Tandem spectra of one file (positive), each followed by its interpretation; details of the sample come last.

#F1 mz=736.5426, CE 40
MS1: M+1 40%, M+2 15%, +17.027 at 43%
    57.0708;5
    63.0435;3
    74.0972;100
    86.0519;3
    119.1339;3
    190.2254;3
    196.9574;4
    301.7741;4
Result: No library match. No formula scored well. By mass alone: 74.0972 C4H12N+, 57.0708 C4H9+. RT 9.1 min.

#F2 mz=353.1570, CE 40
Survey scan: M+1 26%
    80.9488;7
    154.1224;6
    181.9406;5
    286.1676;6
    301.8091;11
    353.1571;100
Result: Best ion formula, uncertain: C16H26NaO7+. This ion alone may not settle the call. RT 9.0 min.

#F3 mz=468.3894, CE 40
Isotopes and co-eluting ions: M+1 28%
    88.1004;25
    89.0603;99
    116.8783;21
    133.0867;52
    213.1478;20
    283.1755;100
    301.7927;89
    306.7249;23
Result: Likely formula C24H50O7 ([M+NH4]+, ion C24H54NO7+). RT 9.0 min.

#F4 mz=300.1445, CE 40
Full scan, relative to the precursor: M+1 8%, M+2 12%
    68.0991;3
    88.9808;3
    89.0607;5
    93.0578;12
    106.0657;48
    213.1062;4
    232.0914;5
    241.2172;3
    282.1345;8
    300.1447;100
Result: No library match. Candidate ion formulas, none certain: C14H22NO6+ 0.88. If right, neutral C14H21NO6, [M+H]+. Under C14H22NO6+: fragment formulas: 282.1345 C14H20NO5+, 106.0657 C7H8N+, 89.0607 C4H9O2+. Mass differences fit H2O to 282.1345. RT 9.0 min.

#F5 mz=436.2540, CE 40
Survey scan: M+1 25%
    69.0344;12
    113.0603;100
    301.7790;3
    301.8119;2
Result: Tentatively C=C(C)C(=O)OCCOCCOCCOCCOCCOCCOC(=O)C(=C)C (C20H34O9, [M+NH4]+). Confidence 0.68. RT 9.1 min.
Fragment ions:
69.0344 C4H5O+
113.0603 C6H9O2+
Possible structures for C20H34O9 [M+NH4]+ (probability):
C=C(C)C(=O)OCCOCCOCCOCCOCCOCCOC(=O)C(=C)C (68%)
not listed (32%)

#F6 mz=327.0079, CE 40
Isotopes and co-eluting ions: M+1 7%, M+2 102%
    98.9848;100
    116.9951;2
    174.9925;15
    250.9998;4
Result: Best ion formula, uncertain: C9H19Cl3O4P+. RT 9.0 min.

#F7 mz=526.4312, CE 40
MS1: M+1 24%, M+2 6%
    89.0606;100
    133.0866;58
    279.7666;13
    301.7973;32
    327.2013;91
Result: Likely formula C27H56O8 ([M+NH4]+, ion C27H60NO8+). A better scan would help confirm this. Confidence 0.92. RT 9.1 min.
Possible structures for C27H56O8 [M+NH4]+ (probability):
CCCCCCCCCCCCCOCCOCCOCCOCCOCCOCCOCCO (17%)
CCCCCCCCCCCC(C)OCCOCCOCCOCCOCCOCCOCCO (in silico) (9%)
not listed (74%)

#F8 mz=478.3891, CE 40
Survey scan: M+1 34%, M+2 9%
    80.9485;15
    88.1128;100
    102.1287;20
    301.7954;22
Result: Best ion formula, uncertain: C29H52NO4+. Class: Steroids and steroid derivatives. Confidence 0.89. RT 9.0 min.
Fragment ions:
88.1128 C5H14N+
102.1287 C6H16N+

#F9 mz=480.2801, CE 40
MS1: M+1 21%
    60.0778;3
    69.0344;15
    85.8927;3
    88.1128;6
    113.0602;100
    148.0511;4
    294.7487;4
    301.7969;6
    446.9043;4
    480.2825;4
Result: Tentatively C=C(C)C(=O)OCCOCCOCCOCCOCCOCCOCCOC(=O)C(=C)C (C22H38O10, [M+NH4]+). Class: Carboxylic acids and derivatives. Confidence 0.54. RT 9.0 min.
Fragment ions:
69.0344 C4H5O+
113.0602 C6H9O2+
480.2825 C22H42NO10+ precursor
Possible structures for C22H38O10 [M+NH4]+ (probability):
C=C(C)C(=O)OCCOCCOCCOCCOCCOCCOCCOC(=O)C(=C)C (54%)
not listed (46%)

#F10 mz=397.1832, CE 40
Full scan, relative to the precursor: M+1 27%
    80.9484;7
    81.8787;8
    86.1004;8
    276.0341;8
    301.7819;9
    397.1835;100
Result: The ion is C18H30NaO8+. This ion alone may not settle the call. RT 9.1 min.

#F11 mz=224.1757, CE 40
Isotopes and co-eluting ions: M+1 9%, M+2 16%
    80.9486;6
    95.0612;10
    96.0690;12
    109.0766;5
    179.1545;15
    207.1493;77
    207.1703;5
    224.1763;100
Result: Best ion formula, uncertain: C12H22N3O+. The call may need more than this one scan. RT 9.0 min.

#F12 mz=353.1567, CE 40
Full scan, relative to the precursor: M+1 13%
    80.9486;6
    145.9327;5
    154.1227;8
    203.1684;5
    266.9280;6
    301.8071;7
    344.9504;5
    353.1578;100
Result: The ion is C16H26NaO7+. This ion alone may not settle the call. RT 9.1 min.

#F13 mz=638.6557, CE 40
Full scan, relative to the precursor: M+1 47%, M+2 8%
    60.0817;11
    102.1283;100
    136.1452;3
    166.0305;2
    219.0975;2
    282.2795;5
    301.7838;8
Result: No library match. Candidate ion formulas, none certain: C40H84N3O2+ 0.31. By mass alone: 102.1283 C6H16N+, 60.0817 C3H10N+. RT 9.1 min.

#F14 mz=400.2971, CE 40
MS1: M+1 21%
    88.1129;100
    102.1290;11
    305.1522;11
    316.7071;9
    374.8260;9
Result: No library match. Candidate ion formulas, none certain: C22H43NO3P+ 0.26. By mass alone: 88.1129 C5H14N+. RT 9.0 min.

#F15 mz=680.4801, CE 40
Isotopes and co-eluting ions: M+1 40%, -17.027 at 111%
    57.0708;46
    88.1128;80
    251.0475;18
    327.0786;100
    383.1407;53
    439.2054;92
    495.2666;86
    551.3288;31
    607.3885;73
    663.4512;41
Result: Best ion formula, uncertain: C42H67NO4P+. RT 9.1 min.

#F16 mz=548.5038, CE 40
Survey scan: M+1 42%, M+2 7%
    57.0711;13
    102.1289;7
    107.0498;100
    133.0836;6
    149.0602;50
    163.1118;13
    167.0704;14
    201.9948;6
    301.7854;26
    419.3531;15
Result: Likely Irganox 1076, CCCCCCCCCCCCCCCCCCOC(=O)CCc1cc(C(C)(C)C)c(O)c(C(C)(C)C)c1 or a close isomer (C35H62O3, [M+NH4]+). Class: Fatty Acyls. Confidence 0.79. RT 9.1 min.
Fragment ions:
57.0711 C4H9+
107.0498 C7H7O+
149.0602 C9H9O2+
163.1118 C11H15O+
167.0704 C9H11O3+
419.3531 C27H47O3+
Possible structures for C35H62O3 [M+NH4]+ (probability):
Irganox 1076, CCCCCCCCCCCCCCCCCCOC(=O)CCc1cc(C(C)(C)C)c(O)c(C(C)(C)C)c1 (79%)
not listed (21%)

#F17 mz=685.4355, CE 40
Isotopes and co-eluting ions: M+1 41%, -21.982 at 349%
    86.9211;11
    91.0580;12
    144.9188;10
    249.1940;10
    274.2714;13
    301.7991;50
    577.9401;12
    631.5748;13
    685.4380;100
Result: The ion is C42H63NaO4P+. This ion alone may not settle the call. Some main peaks are unassigned, so the spectrum may be mixed. RT 9.0 min.

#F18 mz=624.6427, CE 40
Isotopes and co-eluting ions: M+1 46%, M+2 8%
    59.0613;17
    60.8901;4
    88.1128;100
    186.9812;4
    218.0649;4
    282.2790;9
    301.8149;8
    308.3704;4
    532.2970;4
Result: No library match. Candidate ion formulas, none certain: C44H82N+ 0.30. By mass alone: 88.1128 C5H14N+, 59.0613 C2H7N2+. RT 9.0 min.

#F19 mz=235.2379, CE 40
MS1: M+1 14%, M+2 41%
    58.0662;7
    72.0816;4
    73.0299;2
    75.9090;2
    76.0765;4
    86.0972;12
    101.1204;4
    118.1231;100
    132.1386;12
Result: Best ion formula, uncertain: C12H31N2O2+. Confidence 0.58. RT 9.0 min.
Fragment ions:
58.0662 C3H8N+
86.0972 C5H12N+
118.1231 C6H16NO+
132.1386 C7H18NO+

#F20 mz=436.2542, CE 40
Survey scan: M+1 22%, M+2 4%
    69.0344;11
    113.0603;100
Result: Likely formula C20H34O9 ([M+NH4]+, ion C20H38NO9+). Class: Carboxylic acids and derivatives. Confidence 0.87. RT 9.0 min.
Fragment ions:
69.0344 C4H5O+
113.0603 C6H9O2+
Possible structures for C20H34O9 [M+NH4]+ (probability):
C=C(C)C(=O)OCCOCCOCCOCCOCCOCCOC(=O)C(=C)C (57%)
not listed (43%)

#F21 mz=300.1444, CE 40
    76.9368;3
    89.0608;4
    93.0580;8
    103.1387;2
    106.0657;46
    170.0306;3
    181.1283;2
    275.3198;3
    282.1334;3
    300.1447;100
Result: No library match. Candidate ion formulas, none certain: C14H22NO6+ 0.82. If right, neutral C14H21NO6, [M+H]+. Under C14H22NO6+: fragment formulas: 106.0657 C7H8N+, 89.0608 C4H9O2+. RT 9.1 min.

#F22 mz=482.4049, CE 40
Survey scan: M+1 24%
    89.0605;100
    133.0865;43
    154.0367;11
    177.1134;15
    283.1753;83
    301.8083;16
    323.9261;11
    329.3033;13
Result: Likely formula C25H52O7 ([M+NH4]+, ion C25H56NO7+). Class: Organooxygen compounds. A better scan would help confirm this. Confidence 0.91. RT 9.0 min.
Possible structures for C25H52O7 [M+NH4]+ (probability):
CCCCCCCCCCCCCOCCOCCOCCOCCOCCOCCO (23%)
CCCCCCCCCCCC(C)OCCOCCOCCOCCOCCOCCO (in silico) (5%)
not listed (72%)

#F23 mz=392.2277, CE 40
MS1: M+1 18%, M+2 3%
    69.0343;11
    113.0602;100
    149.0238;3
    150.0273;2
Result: [M+NH4]+ of C18H30O8; a weak lead is C=C(C)C(=O)OCCOCCOCCOCCOCCOC(=O)C(=C)C or something close to it. Class: Carboxylic acids and derivatives. Confidence 0.52. RT 9.1 min.
Fragment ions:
69.0343 C4H5O+
113.0602 C6H9O2+
Possible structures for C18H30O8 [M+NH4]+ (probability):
C=C(C)C(=O)OCCOCCOCCOCCOCCOC(=O)C(=C)C (32%)
not listed (68%)

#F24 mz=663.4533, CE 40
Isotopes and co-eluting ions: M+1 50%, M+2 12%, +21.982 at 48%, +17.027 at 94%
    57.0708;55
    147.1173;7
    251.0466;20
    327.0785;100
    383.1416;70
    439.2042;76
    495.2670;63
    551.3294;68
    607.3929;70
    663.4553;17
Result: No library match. No formula scored well. Mass differences fit C4H8 to 607.3929. By mass alone: 147.1173 C11H15+, 57.0708 C4H9+. RT 9.0 min.

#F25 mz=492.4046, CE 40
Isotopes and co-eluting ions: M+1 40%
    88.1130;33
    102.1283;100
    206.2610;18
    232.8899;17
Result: Best ion formula, uncertain: C30H54NO4+. A better scan would help confirm this. Confidence 0.87. RT 9.1 min.
Fragment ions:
88.1130 C5H14N+
102.1283 C6H16N+

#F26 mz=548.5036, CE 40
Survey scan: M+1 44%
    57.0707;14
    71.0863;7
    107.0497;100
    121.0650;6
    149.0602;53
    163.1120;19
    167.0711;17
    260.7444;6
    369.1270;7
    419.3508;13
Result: Likely Irganox 1076, CCCCCCCCCCCCCCCCCCOC(=O)CCc1cc(C(C)(C)C)c(O)c(C(C)(C)C)c1 or a close isomer (C35H62O3, [M+NH4]+). Confidence 0.78. RT 9.0 min.
Fragment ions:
57.0707 C4H9+
71.0863 C5H11+
107.0497 C7H7O+
121.0650 C8H9O+
149.0602 C9H9O2+
163.1120 C11H15O+
167.0711 C9H11O3+
Possible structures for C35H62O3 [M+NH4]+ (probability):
Irganox 1076, CCCCCCCCCCCCCCCCCCOC(=O)CCc1cc(C(C)(C)C)c(O)c(C(C)(C)C)c1 (78%)
not listed (22%)

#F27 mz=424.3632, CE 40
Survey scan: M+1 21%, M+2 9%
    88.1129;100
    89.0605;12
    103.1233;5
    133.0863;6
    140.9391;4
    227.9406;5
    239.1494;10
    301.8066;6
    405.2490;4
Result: Best ion formula, uncertain: C22H50NO6+. Class: Organooxygen compounds. Confidence 0.86. RT 9.1 min.
Fragment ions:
239.1494 C10H23O6+

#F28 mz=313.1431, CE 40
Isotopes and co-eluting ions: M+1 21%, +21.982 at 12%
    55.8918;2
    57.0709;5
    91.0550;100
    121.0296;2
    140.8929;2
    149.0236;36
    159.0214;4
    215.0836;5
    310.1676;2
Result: Likely Benzyl butyl phthalate, CCCCOC(=O)c1ccccc1C(=O)OCc1ccccc1 or a close isomer (C19H20O4, [M+H]+). Class: Benzene and substituted derivatives. Confidence 0.82. RT 9.0 min.
Fragment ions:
57.0709 C4H9+
91.0550 C7H7+
149.0236 C8H5O3+
Possible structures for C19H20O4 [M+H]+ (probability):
Benzyl butyl phthalate, CCCCOC(=O)c1ccccc1C(=O)OCc1ccccc1 (82%)
not listed (18%)

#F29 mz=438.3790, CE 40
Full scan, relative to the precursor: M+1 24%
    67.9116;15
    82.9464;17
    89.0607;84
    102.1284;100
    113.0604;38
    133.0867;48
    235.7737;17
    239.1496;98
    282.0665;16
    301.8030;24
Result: Best ion formula, uncertain: C23H52NO6+. Class: Organooxygen compounds. Confidence 0.75. RT 9.0 min.
Fragment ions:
113.0604 C6H9O2+
239.1496 C10H23O6+

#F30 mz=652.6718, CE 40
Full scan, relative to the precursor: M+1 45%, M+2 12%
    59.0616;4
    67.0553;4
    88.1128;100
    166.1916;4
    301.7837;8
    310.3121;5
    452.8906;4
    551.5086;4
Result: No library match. Candidate ion formulas, none certain: C41H86N3O2+ 0.12. By mass alone: 88.1128 C5H14N+. RT 9.0 min.

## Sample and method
MS platform: Thermo Q Exactive HF hybrid Orbitrap
Study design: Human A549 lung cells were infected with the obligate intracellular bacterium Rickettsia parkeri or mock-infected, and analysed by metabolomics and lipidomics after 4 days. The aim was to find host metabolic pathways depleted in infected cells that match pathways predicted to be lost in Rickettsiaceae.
Run type: blank
Title: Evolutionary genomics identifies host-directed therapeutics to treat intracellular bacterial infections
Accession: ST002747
